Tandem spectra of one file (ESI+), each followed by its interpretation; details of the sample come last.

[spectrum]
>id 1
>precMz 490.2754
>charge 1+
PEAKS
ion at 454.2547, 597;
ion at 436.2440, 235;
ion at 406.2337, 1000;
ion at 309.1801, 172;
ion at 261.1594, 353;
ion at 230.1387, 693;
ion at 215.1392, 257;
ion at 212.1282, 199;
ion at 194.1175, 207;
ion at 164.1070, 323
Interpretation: C22H40N3O9+; most likely C22H39N3O9 as [M+H]+. No structure assigned. Confidence 0.79. tR 118 s.
Assigned peaks: 164.1070 C10H14NO+; 194.1175 C11H16NO2+; 212.1282 C11H18NO3+; 215.1392 C10H19N2O3+; 230.1387 C11H20NO4+; 261.1594 C15H21N2O2+; 309.1801 C16H25N2O4+; 406.2337 C21H32N3O5+ (loss of CH8O4); 436.2440 C22H34N3O6+ (loss of 3 H2O); 454.2547 C22H36N3O7+ (loss of 2 H2O)

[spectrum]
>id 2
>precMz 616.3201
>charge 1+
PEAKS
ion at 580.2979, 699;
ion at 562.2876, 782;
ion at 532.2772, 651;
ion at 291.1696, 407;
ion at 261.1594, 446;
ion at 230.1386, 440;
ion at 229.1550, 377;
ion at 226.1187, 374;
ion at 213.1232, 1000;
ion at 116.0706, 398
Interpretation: Ion formula probably C27H46N5O11+. Confidence 0.67. tR 113 s.
Candidates for C27H45N5O11 [M+H]+, with the chance of each: CC(C)CC(NCC(=O)C(O)C(O)C(O)CO)C(=O)NC(CCC(N)=O)C(=O)N1CCCC1C(=O)N1CCCC1C(=O)O (in silico): 11%; other: 89%
Assigned peaks: 116.0706 C5H10NO2+; 213.1232 C10H17N2O3+; 226.1187 C10H16N3O3+; 229.1550 C11H21N2O3+; 261.1594 C15H21N2O2+; 291.1696 C16H23N2O3+; 562.2876 C27H40N5O8+ (loss of 3 H2O); 580.2979 C27H42N5O9+ (loss of 2 H2O)

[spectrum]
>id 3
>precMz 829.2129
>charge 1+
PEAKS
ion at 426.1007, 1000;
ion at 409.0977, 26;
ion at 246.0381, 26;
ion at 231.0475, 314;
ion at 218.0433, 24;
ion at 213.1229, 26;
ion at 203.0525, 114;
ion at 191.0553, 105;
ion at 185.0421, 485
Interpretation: Ion formula probably C32H42N2NaO22+. Class: Organooxygen compounds. Confidence 0.54. tR 124 s.
Assigned peaks: 185.0421 C6H10NaO5+; 191.0553 C7H11O6+; 203.0525 C6H12NaO6+; 231.0475 C7H12NaO7+

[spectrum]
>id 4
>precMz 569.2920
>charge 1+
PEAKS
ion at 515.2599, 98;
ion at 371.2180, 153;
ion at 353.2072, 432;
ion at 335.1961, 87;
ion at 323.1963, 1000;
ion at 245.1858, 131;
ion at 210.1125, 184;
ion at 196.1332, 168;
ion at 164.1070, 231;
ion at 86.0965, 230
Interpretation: Ion formula probably C23H42N6NaO9+. This ion alone may not settle the call. Confidence 0.66. tR 113 s.
Assigned peaks: 86.0965 C5H12N+; 164.1070 C10H14NO+; 196.1332 C11H18NO2+; 210.1125 C11H16NO3+; 245.1858 C12H25N2O3+

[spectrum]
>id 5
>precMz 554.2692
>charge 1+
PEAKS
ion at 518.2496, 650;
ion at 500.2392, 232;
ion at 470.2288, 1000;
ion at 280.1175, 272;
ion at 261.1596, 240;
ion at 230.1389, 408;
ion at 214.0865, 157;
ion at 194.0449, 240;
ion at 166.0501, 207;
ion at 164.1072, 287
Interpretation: C26H40N3O10+; most likely C26H39N3O10 as [M+H]+. No structure assigned. Class: Carboxylic acids and derivatives. Confidence 0.87. tR 126 s.
Candidates for C26H39N3O10 [M+H]+, with the chance of each: CC(C)CC(NCC(=O)C(O)C(O)C(O)CO)C(=O)N1CCCC1C(=O)NC(Cc1ccc(O)cc1)C(=O)O (in silico): 9%; CCC(C)C(NCC(=O)C(O)C(O)C(O)CO)C(=O)N1CCCC1C(=O)NC(Cc1ccc(O)cc1)C(=O)O (in silico): 5%; other: 86%
Assigned peaks: 164.1072 C10H14NO+; 166.0501 C8H8NO3+; 194.0449 C9H8NO4+; 214.0865 C13H12NO2+; 230.1389 C11H20NO4+; 261.1596 C15H21N2O2+; 280.1175 C14H18NO5+; 470.2288 C25H32N3O6+ (loss of CH8O4); 500.2392 C26H34N3O7+ (loss of 3 H2O); 518.2496 C26H36N3O8+ (loss of 2 H2O)

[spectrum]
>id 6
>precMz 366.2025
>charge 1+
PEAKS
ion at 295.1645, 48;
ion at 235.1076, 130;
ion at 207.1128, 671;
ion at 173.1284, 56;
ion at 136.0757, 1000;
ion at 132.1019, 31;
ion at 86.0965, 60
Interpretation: Tentatively Ala-Tyr-Leu, CC(C)CC(NC(=O)C(Cc1ccc(O)cc1)NC(=O)C(C)N)C(=O)O or a related isomer (C18H27N3O5, [M+H]+). Confidence 0.52. tR 124 s.
Assigned peaks: 86.0965 C5H12N+; 136.0757 C8H10NO+; 173.1284 C8H17N2O2+; 207.1128 C11H15N2O2+; 235.1076 C12H15N2O3+; 295.1645 C15H23N2O4+ (loss of C3H5NO)

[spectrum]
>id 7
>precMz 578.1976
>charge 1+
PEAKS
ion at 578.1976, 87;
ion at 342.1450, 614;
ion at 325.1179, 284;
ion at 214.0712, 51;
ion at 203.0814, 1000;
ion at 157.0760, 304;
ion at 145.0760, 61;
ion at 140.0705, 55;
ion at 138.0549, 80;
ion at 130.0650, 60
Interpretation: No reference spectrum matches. Formula: undetermined. Fragments with one fitting formula: 157.0760 C10H9N2+, 145.0760 C9H9N2+, 130.0650 C9H8N+. tR 119 s.

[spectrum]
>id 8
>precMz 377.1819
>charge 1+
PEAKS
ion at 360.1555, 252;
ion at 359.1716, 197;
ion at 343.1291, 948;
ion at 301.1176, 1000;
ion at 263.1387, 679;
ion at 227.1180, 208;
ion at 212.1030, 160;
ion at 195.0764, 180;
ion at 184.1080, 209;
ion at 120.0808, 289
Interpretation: Tentatively Asn-Pro-Phe, NC(=O)CC(N)C(=O)N1CCCC1C(=O)NC(Cc1ccccc1)C(=O)O or a related isomer (C18H24N4O5, [M+H]+). Confidence 0.60. tR 113 s.
Candidates for C18H24N4O5 [M+H]+, with the chance of each: Asn-Pro-Phe, NC(=O)CC(N)C(=O)N1CCCC1C(=O)NC(Cc1ccccc1)C(=O)O: 60%; other: 40%
Assigned peaks: 120.0808 C8H10N+; 184.1080 C8H14N3O2+; 195.0764 C9H11N2O3+; 212.1030 C9H14N3O3+; 227.1180 C14H15N2O+; 263.1387 C14H19N2O3+; 301.1176 C16H17N2O4+ (loss of C2H8N2O); 359.1716 C18H23N4O4+ (loss of H2O); 360.1555 C18H22N3O5+ (loss of NH3)

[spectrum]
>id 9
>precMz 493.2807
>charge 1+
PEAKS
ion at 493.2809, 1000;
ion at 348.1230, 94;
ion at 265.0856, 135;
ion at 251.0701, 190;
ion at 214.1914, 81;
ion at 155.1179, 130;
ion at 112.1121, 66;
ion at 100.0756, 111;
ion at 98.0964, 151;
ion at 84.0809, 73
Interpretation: Tentatively O=C1C2c3cc(ccc3OC2c2ccc(O)cc2)C2CC(O)=NCCCN1CCCCNCCCN2 or a related isomer (C28H36N4O4, [M+H]+). Confidence 0.50. tR 120 s.
Candidates for C28H36N4O4 [M+H]+, with the chance of each: O=C1C2c3cc(ccc3OC2c2ccc(O)cc2)C2CC(O)=NCCCN1CCCCNCCCN2: 28%; O=C1CC2NCCCNCCCCN(CCCN1)C(=O)C=Cc1ccc(O)c(c1)Oc1ccc2cc1: 17%; O=C1CC2NCCCCNCCCN(CCCN1)C(=O)C1c3cc2ccc3OC1c1ccc(O)cc1: 5%; O=C1CC2NCCCNCCCCN(CCCN1)C(=O)C1c3c(cccc32)OC1c1ccc(O)cc1: 4%; other: 46%
Assigned peaks: 84.0809 C5H10N+; 98.0964 C6H12N+; 100.0756 C5H10NO+; 112.1121 C7H14N+; 155.1179 C8H15N2O+; 214.1914 C11H24N3O+; 251.0701 C16H11O3+; 265.0856 C17H13O3+; 348.1230 C21H18NO4+; 493.2809 C28H37N4O4+ (precursor)

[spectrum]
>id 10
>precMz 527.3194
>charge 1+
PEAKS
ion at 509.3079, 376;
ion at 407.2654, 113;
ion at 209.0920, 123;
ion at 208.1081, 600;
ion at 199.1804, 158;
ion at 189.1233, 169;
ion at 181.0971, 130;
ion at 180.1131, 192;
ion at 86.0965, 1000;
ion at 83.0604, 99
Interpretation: C24H43N6O7+; most likely C24H42N6O7 as [M+H]+. No structure assigned. Confidence 0.83. tR 124 s.
Assigned peaks: 83.0604 C4H7N2+; 86.0965 C5H12N+; 180.1131 C9H14N3O+; 181.0971 C9H13N2O2+; 189.1233 C8H17N2O3+; 199.1804 C11H23N2O+; 208.1081 C10H14N3O2+; 209.0920 C10H13N2O3+; 407.2654 C21H35N4O4+; 509.3079 C24H41N6O6+ (loss of H2O)

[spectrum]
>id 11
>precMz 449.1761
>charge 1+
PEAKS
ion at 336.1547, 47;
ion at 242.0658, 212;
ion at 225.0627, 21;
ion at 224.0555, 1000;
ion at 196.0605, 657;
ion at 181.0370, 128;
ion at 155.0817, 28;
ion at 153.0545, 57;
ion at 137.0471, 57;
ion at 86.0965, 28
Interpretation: C18H29N2O11+; most likely C18H25NO11 as [M+NH4]+. No structure assigned. This scan alone may not settle the call. Confidence 0.70. tR 123 s.
Assigned peaks: 153.0545 C8H9O3+; 181.0370 C8H7NO4+•; 196.0605 C9H10NO4+; 224.0555 C10H10NO5+; 242.0658 C10H12NO6+

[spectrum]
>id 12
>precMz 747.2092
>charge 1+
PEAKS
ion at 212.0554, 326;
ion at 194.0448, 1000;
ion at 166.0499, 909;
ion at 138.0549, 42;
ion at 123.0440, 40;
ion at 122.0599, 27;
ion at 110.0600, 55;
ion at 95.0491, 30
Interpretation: Ion formula probably C30H39N2O20+. Confidence 0.88. tR 121 s.
Candidates for C15H19NO10 [2M+H]+, with the chance of each: DIMBOA + O-Hex, COc1ccc2c(c1)OC(OC1OC(CO)C(O)C(O)C1O)C(=O)N2O: 30%; other: 70%
Assigned peaks: 110.0600 C6H8NO+; 138.0549 C7H8NO2+; 166.0499 C8H8NO3+; 194.0448 C9H8NO4+; 212.0554 C9H10NO5+

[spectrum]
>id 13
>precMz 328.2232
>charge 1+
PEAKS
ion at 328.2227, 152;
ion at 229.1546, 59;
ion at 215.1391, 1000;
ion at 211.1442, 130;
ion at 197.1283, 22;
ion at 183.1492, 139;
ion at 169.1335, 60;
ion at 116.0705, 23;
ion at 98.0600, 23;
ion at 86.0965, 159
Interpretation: Tentatively CCC(C)C(NC(=O)C1CCCN1C(=O)C(N)C(C)C)C(=O)O or a related isomer (C16H29N3O4, [M+H]+). Confidence 0.52. tR 115 s.
Candidates for C16H29N3O4 [M+H]+, with the chance of each: Ile-Pro-Val, CCC(C)C(N)C(=O)N1CCCC1C(=O)NC(C(=O)O)C(C)C: 28%; Leu-Pro-Val, CC(C)CC(N)C(=O)N1CCCC1C(=O)NC(C(=O)O)C(C)C: 14%; Diprotin B, CC(C)CC(NC(=O)C1CCCN1C(=O)C(N)C(C)C)C(=O)O: 8%; CCC(C)C(NC(=O)C1CCCN1C(=O)C(N)C(C)C)C(=O)O: 6%; other: 44%
Assigned peaks: 86.0965 C5H12N+; 169.1335 C9H17N2O+; 183.1492 C10H19N2O+; 211.1442 C11H19N2O2+; 215.1391 C10H19N2O3+; 229.1546 C11H21N2O3+ (loss of C5H9NO); 328.2227 C16H30N3O4+ (precursor)

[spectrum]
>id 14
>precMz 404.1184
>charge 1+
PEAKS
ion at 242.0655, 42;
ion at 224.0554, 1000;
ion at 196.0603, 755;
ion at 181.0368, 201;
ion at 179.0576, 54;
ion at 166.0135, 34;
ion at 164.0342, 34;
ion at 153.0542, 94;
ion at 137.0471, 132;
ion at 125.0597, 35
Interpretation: Tentatively COc1ccc2c(c1OC)OC(OC1OC(CO)C(O)C(O)C1O)C(=O)N2O or a related isomer (C16H21NO11, [M+H]+). Confidence 0.58. tR 123 s.
Candidates for C16H21NO11 [M+H]+, with the chance of each: COc1ccc2c(c1OC)OC(OC1OC(CO)C(O)C(O)C1O)C(=O)N2O: 58%; COc1cc2c(cc1OC)N(O)C(=O)C(OC1OC(CO)C(O)C(O)C1O)O2 (in silico): 3%; other: 39%
Assigned peaks: 137.0471 C7H7NO2+•; 153.0542 C8H9O3+; 181.0368 C8H7NO4+•; 196.0603 C9H10NO4+; 224.0554 C10H10NO5+; 242.0655 C10H12NO6+

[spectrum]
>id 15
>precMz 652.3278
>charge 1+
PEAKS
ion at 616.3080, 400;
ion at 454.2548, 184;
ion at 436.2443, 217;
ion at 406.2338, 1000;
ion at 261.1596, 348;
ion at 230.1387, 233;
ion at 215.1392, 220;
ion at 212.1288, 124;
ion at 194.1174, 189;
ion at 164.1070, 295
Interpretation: Ion formula probably C31H47N4O11+. What was isolated is the M+1 isotope of that ion. Confidence 0.53. tR 114 s.

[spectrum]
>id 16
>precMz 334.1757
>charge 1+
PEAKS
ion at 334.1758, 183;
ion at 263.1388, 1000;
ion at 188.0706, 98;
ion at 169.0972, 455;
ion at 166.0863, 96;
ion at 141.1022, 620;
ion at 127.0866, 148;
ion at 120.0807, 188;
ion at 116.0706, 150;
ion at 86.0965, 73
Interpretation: [M+H]+ of C17H23N3O4; probably Ala-Pro-Phe, CC(N)C(=O)N1CCCC1C(=O)NC(Cc1ccccc1)C(=O)O or a near isomer. Confidence 0.74. tR 117 s.
Candidates for C17H23N3O4 [M+H]+, with the chance of each: Ala-Pro-Phe, CC(N)C(=O)N1CCCC1C(=O)NC(Cc1ccccc1)C(=O)O: 74%; other: 26%
Assigned peaks: 86.0965 C5H12N+; 116.0706 C5H10NO2+; 120.0807 C8H10N+; 127.0866 C6H11N2O+; 141.1022 C7H13N2O+; 166.0863 C9H12NO2+; 169.0972 C8H13N2O2+; 188.0706 C11H10NO2+; 263.1388 C14H19N2O3+ (loss of C3H5NO); 334.1758 C17H24N3O4+ (precursor)

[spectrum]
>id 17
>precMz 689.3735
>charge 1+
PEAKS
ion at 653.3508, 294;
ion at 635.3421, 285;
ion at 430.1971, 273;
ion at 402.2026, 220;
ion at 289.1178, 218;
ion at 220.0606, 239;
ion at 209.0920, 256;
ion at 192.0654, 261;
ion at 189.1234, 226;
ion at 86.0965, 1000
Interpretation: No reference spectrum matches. Formula: undetermined. Mass differences fit 2 H2O to 653.3508, 3 H2O to 635.3421. Fragments with one fitting formula: 86.0965 C5H12N+. Possible markers: 86.0965 (leucine or isoleucine immonium). tR 124 s.

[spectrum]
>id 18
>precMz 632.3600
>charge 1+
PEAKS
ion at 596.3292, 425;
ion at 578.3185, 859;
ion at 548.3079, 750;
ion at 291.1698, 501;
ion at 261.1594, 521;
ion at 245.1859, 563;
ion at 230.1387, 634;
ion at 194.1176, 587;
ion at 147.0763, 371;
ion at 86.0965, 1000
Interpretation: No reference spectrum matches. Formula: undetermined. Fragments with one fitting formula: 147.0763 C5H11N2O3+, 86.0965 C5H12N+. Possible markers: 86.0965 (leucine or isoleucine immonium). tR 118 s.

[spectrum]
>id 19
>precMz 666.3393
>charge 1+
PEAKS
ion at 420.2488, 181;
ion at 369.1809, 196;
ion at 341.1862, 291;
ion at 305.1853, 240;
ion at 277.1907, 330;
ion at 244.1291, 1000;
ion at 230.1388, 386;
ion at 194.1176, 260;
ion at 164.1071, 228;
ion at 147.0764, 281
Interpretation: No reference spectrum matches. Formula: undetermined. Fragments with one fitting formula: 147.0764 C5H11N2O3+. tR 116 s.

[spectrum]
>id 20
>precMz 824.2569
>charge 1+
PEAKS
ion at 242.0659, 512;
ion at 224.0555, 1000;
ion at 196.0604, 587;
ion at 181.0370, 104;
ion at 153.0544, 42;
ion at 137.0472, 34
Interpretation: Ion formula probably C32H46N3O22+. This ion alone may not settle the call. Confidence 0.86. tR 123 s.
Assigned peaks: 153.0544 C8H9O3+; 181.0370 C8H7NO4+•; 196.0604 C9H10NO4+; 224.0555 C10H10NO5+; 242.0659 C10H12NO6+

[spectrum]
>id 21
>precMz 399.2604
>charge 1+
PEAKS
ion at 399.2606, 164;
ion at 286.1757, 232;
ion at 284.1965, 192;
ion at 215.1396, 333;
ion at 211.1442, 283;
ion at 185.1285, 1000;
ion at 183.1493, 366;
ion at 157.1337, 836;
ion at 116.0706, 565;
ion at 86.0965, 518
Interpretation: Tentatively CCC(C)C(N)C(=O)NC(C)C(=O)NC(C(=O)N1CCCC1C(=O)O)C(C)C or a related isomer (C19H34N4O5, [M+H]+). Confidence 0.50. tR 128 s.
Assigned peaks: 86.0965 C5H12N+; 116.0706 C5H10NO2+; 157.1337 C8H17N2O+; 183.1493 C10H19N2O+; 185.1285 C9H17N2O2+; 211.1442 C11H19N2O2+; 215.1396 C10H19N2O3+; 284.1965 C14H26N3O3+; 286.1757 C13H24N3O4+; 399.2606 C19H35N4O5+ (precursor)

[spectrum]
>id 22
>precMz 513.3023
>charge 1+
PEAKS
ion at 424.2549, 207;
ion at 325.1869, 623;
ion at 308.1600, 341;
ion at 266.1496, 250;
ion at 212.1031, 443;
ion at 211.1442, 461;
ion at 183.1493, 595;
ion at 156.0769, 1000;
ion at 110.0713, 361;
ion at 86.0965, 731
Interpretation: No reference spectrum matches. Formula: undetermined. Fragments with one fitting formula: 86.0965 C5H12N+. Possible markers: 86.0965 (leucine or isoleucine immonium). tR 120 s.

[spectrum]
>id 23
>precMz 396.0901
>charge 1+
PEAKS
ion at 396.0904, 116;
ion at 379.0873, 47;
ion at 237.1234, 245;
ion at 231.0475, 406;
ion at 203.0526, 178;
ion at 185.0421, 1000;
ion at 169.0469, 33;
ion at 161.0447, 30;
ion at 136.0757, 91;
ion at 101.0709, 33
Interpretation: [M+Na]+ of C15H19NO10; probably DIMBOA + O-Hex, COc1ccc2c(c1)OC(OC1OC(CO)C(O)C(O)C1O)C(=O)N2O or a near isomer. Confidence 0.84. tR 122 s.
Candidates for C15H19NO10 [M+Na]+, with the chance of each: DIMBOA + O-Hex, COc1ccc2c(c1)OC(OC1OC(CO)C(O)C(O)C1O)C(=O)N2O: 84%; other: 16%
Assigned peaks: 136.0757 C8H10NO+; 185.0421 C6H10NaO5+; 203.0526 C6H12NaO6+; 231.0475 C7H12NaO7+; 396.0904 C15H19NNaO10+ (precursor)

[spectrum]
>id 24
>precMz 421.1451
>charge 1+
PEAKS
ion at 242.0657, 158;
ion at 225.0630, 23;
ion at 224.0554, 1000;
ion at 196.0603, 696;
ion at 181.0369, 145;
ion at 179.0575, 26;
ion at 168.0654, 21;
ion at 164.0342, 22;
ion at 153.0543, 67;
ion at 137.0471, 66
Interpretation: [M+NH4]+ of C16H21NO11; probably COc1ccc2c(c1OC)OC(OC1OC(CO)C(O)C(O)C1O)C(=O)N2O or a near isomer. Class: Organooxygen compounds. Confidence 0.72. tR 122 s.
Candidates for C16H21NO11 [M+NH4]+, with the chance of each: COc1ccc2c(c1OC)OC(OC1OC(CO)C(O)C(O)C1O)C(=O)N2O: 72%; other: 28%
Assigned peaks: 153.0543 C8H9O3+; 181.0369 C8H7NO4+•; 196.0603 C9H10NO4+; 224.0554 C10H10NO5+; 242.0657 C10H12NO6+

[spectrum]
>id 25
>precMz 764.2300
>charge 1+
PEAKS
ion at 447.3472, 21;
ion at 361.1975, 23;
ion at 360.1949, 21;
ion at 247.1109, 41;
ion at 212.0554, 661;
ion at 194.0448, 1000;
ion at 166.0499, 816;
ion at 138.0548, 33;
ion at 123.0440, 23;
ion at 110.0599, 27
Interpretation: C30H42N3O20+; most likely C15H19NO10 as [2M+NH4]+. No structure assigned. This ion alone may not settle the call. Confidence 0.80. tR 122 s.
Assigned peaks: 166.0499 C8H8NO3+; 194.0448 C9H8NO4+; 212.0554 C9H10NO5+; 247.1109 C18H15O+

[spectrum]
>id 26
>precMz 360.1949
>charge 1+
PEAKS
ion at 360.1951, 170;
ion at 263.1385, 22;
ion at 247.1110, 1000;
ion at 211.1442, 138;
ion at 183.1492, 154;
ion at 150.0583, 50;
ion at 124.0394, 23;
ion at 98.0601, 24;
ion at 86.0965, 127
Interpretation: Tentatively Ile-Pro-Met, CCC(C)C(N)C(=O)N1CCCC1C(=O)NC(CCSC)C(=O)O or a related isomer (C16H29N3O4S, [M+H]+). Confidence 0.53. tR 120 s.
Candidates for C16H29N3O4S [M+H]+, with the chance of each: Ile-Pro-Met, CCC(C)C(N)C(=O)N1CCCC1C(=O)NC(CCSC)C(=O)O: 24%; Leu-Pro-Met, CSCCC(NC(=O)C1CCCN1C(=O)C(N)CC(C)C)C(=O)O: 8%; other: 68%
Assigned peaks: 86.0965 C5H12N+; 150.0583 C5H12NO2S+; 183.1492 C10H19N2O+; 211.1442 C11H19N2O2+; 247.1110 C10H19N2O3S+; 360.1951 C16H30N3O4S+ (precursor)

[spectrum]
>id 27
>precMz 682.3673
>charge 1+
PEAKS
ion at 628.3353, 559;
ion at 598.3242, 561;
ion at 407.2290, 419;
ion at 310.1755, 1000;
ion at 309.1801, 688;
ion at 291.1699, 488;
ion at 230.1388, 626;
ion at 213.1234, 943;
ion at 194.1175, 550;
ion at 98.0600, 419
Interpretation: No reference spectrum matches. Formula: undetermined. Mass differences fit 3 H2O to 628.3353. tR 118 s.

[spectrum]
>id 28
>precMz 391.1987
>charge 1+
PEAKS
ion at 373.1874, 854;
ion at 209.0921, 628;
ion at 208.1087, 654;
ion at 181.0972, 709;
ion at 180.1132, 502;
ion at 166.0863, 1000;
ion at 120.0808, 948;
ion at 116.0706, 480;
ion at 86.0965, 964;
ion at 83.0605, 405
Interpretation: Tentatively Gln-Pro-Phe, NC(=O)CCC(N)C(=O)N1CCCC1C(=O)NC(Cc1ccccc1)C(=O)O or a related isomer (C19H26N4O5, [M+H]+). Confidence 0.51. tR 112 s.
Candidates for C19H26N4O5 [M+H]+, with the chance of each: Gln-Phe-Pro, NC(=O)CCC(N)C(=O)NC(Cc1ccccc1)C(=O)N1CCCC1C(=O)O: 11%; Gln-Pro-Phe, NC(=O)CCC(N)C(=O)N1CCCC1C(=O)NC(Cc1ccccc1)C(=O)O: 6%; other: 83%
Assigned peaks: 83.0605 C4H7N2+; 86.0965 C5H12N+; 116.0706 C5H10NO2+; 120.0808 C8H10N+; 166.0863 C9H12NO2+; 180.1132 C9H14N3O+; 181.0972 C9H13N2O2+; 208.1087 C10H14N3O2+; 209.0921 C10H13N2O3+; 373.1874 C19H25N4O4+ (loss of H2O)

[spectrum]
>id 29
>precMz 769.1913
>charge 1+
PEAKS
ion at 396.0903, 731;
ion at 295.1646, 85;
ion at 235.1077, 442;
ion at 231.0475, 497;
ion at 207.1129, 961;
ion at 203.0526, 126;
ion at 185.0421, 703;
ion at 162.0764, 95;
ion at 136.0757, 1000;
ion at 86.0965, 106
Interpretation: Ion formula probably C30H38N2NaO20+. Confidence 0.81. tR 122 s.
Assigned peaks: 86.0965 C5H12N+; 136.0757 C8H10NO+; 162.0764 C6H12NO4+; 185.0421 C6H10NaO5+; 203.0526 C6H12NaO6+; 207.1129 C11H15N2O2+; 231.0475 C7H12NaO7+; 235.1077 C12H15N2O3+

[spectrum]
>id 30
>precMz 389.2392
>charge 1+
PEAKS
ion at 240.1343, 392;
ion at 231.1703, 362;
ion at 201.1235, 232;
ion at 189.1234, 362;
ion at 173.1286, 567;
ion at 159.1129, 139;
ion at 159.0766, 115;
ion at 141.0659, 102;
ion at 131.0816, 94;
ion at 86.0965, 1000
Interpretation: C17H33N4O6+; most likely C17H32N4O6 as [M+H]+. No structure assigned. Confidence 0.89. tR 114 s.
Assigned peaks: 86.0965 C5H12N+; 131.0816 C5H11N2O2+; 141.0659 C6H9N2O2+; 159.0766 C6H11N2O3+; 159.1129 C7H15N2O2+; 173.1286 C8H17N2O2+; 189.1234 C8H17N2O3+; 201.1235 C9H17N2O3+; 231.1703 C11H23N2O3+; 240.1343 C11H18N3O3+

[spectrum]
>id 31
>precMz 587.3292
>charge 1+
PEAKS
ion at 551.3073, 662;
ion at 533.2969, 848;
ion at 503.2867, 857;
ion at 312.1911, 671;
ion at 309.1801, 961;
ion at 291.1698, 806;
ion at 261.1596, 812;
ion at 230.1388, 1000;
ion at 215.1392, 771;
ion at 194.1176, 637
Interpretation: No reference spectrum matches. Formula: undetermined. Mass differences fit 2 H2O to 551.3073, 3 H2O to 533.2969. tR 127 s.

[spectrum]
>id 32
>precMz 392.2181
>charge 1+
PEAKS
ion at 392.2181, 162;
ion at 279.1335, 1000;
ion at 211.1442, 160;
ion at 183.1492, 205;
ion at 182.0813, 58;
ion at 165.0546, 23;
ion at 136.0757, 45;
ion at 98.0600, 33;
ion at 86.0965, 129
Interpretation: Tentatively Ile-Pro-Tyr, CCC(C)C(N)C(=O)N1CCCC1C(=O)NC(Cc1ccc(O)cc1)C(=O)O or a related isomer (C20H29N3O5, [M+H]+). Confidence 0.53. tR 123 s.
Candidates for C20H29N3O5 [M+H]+, with the chance of each: Ile-Pro-Tyr, CCC(C)C(N)C(=O)N1CCCC1C(=O)NC(Cc1ccc(O)cc1)C(=O)O: 19%; Leu-Pro-Tyr, CC(C)CC(N)C(=O)N1CCCC1C(=O)NC(Cc1ccc(O)cc1)C(=O)O: 18%; other: 63%
Assigned peaks: 86.0965 C5H12N+; 136.0757 C8H10NO+; 182.0813 C9H12NO3+; 183.1492 C10H19N2O+; 211.1442 C11H19N2O2+; 279.1335 C14H19N2O4+; 392.2181 C20H30N3O5+ (precursor)

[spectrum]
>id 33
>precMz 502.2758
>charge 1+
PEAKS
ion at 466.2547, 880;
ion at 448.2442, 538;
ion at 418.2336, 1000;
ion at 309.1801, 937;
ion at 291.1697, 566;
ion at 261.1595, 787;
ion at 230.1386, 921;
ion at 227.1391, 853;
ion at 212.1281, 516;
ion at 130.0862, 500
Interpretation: Ion formula probably C23H40N3O9+. Confidence 0.65. tR 120 s.
Assigned peaks: 130.0862 C6H12NO2+; 212.1281 C11H18NO3+; 227.1391 C11H19N2O3+; 230.1386 C11H20NO4+; 261.1595 C15H21N2O2+; 291.1697 C16H23N2O3+; 309.1801 C16H25N2O4+; 418.2336 C22H32N3O5+ (loss of CH8O4); 448.2442 C23H34N3O6+ (loss of 3 H2O); 466.2547 C23H36N3O7+ (loss of 2 H2O)

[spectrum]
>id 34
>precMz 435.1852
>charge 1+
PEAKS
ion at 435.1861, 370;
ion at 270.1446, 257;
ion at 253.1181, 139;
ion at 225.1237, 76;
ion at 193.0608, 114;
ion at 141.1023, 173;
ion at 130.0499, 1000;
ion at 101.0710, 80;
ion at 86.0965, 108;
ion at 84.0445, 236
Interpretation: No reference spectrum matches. Ranked ion formulas (unconfirmed): C20H27N4O7+ (100% of fragment height). Fragments with one fitting formula: 130.0499 C5H8NO3+, 101.0710 C4H9N2O+, 86.0965 C5H12N+, 84.0445 C4H6NO+. Possible markers: 84.0445 (glutamate or glutamine fragment). tR 116 s.

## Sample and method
Species: Zea mays, Bacillus subtilis
Acquired on: Q-Exactive
Preparation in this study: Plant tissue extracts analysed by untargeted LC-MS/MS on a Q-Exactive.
Time: time point T2
Material: seed
Dataset: Corn Time Laps II
Repository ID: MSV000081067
